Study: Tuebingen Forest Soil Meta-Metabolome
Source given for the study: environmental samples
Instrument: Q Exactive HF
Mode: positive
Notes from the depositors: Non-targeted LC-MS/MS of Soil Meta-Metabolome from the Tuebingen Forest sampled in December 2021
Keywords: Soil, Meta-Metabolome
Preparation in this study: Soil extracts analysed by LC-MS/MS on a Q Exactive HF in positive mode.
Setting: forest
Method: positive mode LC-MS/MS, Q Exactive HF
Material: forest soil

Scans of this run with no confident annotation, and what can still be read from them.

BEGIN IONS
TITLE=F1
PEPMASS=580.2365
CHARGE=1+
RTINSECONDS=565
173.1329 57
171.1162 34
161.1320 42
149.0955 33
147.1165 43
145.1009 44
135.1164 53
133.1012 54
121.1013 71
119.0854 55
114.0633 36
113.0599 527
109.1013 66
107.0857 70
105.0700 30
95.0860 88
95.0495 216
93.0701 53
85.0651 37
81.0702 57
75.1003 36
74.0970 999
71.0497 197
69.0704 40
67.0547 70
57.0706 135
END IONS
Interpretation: Fragments with one fitting formula: 173.1329 C13H17+, 119.0854 C9H11+, 113.0599 C6H9O2+, 109.1013 C8H13+, 107.0857 C8H11+, 95.0860 C7H11+, 95.0495 C6H7O+, 93.0701 C7H9+, 81.0702 C6H9+, 74.0970 C4H12N+, 71.0497 C4H7O+, 67.0547 C5H7+. Ranked ion formulas (unconfirmed): C26H39NNaO12+, score 0.26.

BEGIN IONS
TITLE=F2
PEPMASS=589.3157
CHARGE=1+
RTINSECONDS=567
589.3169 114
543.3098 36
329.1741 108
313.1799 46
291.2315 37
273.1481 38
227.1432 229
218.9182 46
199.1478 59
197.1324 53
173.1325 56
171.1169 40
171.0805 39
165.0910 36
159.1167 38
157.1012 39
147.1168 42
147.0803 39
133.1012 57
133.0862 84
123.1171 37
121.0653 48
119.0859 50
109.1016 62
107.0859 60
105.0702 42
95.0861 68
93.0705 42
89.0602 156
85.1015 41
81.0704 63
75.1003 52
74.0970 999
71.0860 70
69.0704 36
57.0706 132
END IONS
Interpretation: Fragments with one fitting formula: 173.1325 C13H17+, 109.1016 C8H13+, 107.0859 C8H11+, 89.0602 C4H9O2+, 71.0860 C5H11+.

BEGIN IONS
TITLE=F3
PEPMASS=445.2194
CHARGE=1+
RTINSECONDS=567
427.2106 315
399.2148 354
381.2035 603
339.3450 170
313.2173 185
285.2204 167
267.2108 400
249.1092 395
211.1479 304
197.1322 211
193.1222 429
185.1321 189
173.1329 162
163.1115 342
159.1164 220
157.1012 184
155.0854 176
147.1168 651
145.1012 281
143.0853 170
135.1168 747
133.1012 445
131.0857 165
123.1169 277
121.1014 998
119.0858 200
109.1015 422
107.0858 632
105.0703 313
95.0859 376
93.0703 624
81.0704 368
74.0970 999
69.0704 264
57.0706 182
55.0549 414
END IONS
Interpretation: Precursor loses H2O to 427.2106, CH2O2 to 399.2148, CH2O2 + H2O to 381.2035. Fragments with one fitting formula: 173.1329 C13H17+, 163.1115 C11H15O+, 157.1012 C12H13+, 155.0854 C12H11+, 147.1168 C11H15+, 145.1012 C11H13+, 143.0853 C11H11+, 131.0857 C10H11+, 123.1169 C9H15+, 119.0858 C9H11+, 109.1015 C8H13+, 107.0858 C8H11+, 105.0703 C8H9+, 95.0859 C7H11+, 93.0703 C7H9+, 81.0704 C6H9+.

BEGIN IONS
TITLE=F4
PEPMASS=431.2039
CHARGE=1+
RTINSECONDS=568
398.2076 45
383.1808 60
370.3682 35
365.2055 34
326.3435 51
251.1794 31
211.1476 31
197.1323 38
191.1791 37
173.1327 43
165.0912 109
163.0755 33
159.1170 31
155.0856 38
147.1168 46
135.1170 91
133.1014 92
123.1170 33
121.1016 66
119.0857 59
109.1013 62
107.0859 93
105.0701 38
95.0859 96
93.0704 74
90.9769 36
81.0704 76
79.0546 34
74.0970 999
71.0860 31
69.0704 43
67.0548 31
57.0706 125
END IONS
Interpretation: Composition C22H32NaO7+; not identified further. This scan alone may not settle the call. Much of the strong signal is not assigned to this ion.

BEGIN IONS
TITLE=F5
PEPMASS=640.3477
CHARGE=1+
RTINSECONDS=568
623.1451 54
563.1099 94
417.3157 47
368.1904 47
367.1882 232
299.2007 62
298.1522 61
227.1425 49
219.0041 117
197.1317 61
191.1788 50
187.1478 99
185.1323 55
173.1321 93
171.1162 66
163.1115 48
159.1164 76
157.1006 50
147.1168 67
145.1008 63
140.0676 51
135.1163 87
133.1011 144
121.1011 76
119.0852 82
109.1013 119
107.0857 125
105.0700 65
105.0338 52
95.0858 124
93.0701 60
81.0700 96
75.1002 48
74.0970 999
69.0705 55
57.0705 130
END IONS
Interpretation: Fragments with one fitting formula: 147.1168 C11H15+, 119.0852 C9H11+, 109.1013 C8H13+, 107.0857 C8H11+, 105.0700 C8H9+, 95.0858 C7H11+, 93.0701 C7H9+, 81.0700 C6H9+.

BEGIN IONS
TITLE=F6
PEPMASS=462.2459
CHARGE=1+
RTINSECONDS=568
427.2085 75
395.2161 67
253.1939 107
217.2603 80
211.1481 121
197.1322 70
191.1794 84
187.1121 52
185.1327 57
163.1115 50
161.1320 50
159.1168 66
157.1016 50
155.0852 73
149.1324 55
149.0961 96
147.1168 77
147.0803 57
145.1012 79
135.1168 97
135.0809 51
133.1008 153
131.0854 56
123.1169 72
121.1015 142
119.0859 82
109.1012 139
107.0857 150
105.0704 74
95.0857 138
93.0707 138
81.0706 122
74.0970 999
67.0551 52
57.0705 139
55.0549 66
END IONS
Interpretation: Fragments with one fitting formula: 163.1115 C11H15O+, 159.1168 C12H15+, 155.0852 C12H11+, 149.1324 C11H17+, 149.0961 C10H13O+, 147.1168 C11H15+, 147.0803 C10H11O+, 145.1012 C11H13+, 135.0809 C9H11O+, 131.0854 C10H11+, 123.1169 C9H15+, 119.0859 C9H11+, 109.1012 C8H13+, 107.0857 C8H11+, 105.0704 C8H9+, 95.0857 C7H11+.

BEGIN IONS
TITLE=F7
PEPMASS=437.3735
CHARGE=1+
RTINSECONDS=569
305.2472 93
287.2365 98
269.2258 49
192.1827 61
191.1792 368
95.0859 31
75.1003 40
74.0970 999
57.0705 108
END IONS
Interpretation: Ranked ion formulas (unconfirmed): C26H49N2O3+, score 0.73. Top candidate: [M+H]+ of C26H48N2O3. If C26H49N2O3+: peaks explained: 305.2472 C20H33O2+, 191.1792 C14H23+, 74.0970 C4H12N+, 57.0705 C4H9+.

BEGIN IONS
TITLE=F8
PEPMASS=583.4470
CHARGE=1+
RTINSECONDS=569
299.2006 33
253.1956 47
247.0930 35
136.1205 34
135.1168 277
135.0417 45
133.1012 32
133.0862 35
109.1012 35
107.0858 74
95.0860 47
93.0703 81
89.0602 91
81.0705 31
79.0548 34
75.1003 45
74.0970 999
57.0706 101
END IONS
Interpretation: Fragments with one fitting formula: 107.0858 C8H11+, 93.0703 C7H9+, 89.0602 C4H9O2+.

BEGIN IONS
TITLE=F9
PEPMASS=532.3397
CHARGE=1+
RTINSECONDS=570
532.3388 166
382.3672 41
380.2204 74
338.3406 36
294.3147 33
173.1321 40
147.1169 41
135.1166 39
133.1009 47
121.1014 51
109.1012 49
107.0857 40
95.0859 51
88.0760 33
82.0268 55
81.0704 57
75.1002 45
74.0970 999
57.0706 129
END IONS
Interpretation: Tentative composition C32H47NNaO4+. Another ion of the same compound would help confirm this.
Peaks: 532.3388 = C32H47NNaO4+ (precursor); 380.2204 = C22H31NNaO3+; 147.1169 = C11H15+; 109.1012 = C8H13+; 107.0857 = C8H11+; 95.0859 = C7H11+; 82.0268 = C2H5NNaO+; 81.0704 = C6H9+; 74.0970 = C4H12N+; 57.0706 = C4H9+

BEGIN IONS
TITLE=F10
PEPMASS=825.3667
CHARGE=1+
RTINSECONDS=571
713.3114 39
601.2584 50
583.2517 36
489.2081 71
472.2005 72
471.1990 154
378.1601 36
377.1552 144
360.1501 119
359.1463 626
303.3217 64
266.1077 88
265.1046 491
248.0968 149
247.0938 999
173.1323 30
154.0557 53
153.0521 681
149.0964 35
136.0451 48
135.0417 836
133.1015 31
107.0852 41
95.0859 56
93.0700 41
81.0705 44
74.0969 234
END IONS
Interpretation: Fragments with one fitting formula: 95.0859 C7H11+, 74.0969 C4H12N+.

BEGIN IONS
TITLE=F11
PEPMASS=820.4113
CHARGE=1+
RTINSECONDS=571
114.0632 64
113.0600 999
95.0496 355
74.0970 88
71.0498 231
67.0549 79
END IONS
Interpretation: Fragments with one fitting formula: 113.0600 C6H9O2+, 95.0496 C6H7O+.

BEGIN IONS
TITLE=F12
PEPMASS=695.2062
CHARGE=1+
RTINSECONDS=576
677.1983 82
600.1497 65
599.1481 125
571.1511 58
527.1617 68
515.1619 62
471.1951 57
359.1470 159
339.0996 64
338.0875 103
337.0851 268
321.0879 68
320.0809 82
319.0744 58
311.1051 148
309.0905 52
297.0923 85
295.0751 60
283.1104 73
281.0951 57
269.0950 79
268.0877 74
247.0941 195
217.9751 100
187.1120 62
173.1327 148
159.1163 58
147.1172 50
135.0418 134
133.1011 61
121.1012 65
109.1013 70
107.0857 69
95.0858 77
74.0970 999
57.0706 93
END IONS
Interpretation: Fragments with one fitting formula: 173.1327 C13H17+, 147.1172 C11H15+, 109.1013 C8H13+, 107.0857 C8H11+, 95.0858 C7H11+, 74.0970 C4H12N+.

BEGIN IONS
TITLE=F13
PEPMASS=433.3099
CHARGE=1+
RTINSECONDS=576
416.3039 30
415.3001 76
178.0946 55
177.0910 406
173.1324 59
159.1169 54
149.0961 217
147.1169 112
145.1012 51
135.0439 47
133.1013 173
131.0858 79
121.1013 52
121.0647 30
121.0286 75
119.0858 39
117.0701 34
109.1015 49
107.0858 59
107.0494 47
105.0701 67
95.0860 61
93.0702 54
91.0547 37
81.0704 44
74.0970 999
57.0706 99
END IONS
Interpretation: Tentative composition C30H41O2+. Much of the strong signal is not assigned to this ion.

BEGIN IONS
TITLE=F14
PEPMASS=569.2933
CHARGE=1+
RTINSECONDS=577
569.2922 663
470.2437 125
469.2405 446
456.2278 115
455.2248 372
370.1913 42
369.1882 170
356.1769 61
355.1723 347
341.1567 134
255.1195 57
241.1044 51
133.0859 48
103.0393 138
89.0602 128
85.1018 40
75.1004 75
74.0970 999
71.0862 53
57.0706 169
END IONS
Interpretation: Likely formula C27H46O11 ([M+Na]+, ion C27H46NaO11+). Another ion of the same compound would help confirm this.
Peaks: 569.2922 = C27H46NaO11+ (precursor); 469.2405 = C22H38NaO9+; 455.2248 = C21H36NaO9+; 369.1882 = C17H30NaO7+; 355.1723 = C16H28NaO7+; 341.1567 = C15H26NaO7+; 241.1044 = C10H18NaO5+; 103.0393 = C4H7O3+; 89.0602 = C4H9O2+; 85.1018 = C6H13+; 71.0862 = C5H11+; 57.0706 = C4H9+

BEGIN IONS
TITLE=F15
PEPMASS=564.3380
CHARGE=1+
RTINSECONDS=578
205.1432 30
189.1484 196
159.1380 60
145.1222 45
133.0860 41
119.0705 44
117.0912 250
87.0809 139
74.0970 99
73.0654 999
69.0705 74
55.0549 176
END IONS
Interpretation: Likely formula C27H46O11 ([M+NH4]+, ion C27H50NO11+).
Peaks: 189.1484 = C10H21O3+; 159.1380 = C9H19O2+; 145.1222 = C8H17O2+; 119.0705 = C5H11O3+; 117.0912 = C6H13O2+; 87.0809 = C5H11O+; 73.0654 = C4H9O+; 69.0705 = C5H9+; 55.0549 = C4H7+

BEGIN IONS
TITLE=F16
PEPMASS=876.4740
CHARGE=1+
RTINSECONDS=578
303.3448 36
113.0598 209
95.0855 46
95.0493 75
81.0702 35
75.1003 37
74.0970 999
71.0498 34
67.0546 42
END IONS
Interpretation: Fragments with one fitting formula: 113.0598 C6H9O2+, 95.0493 C6H7O+.
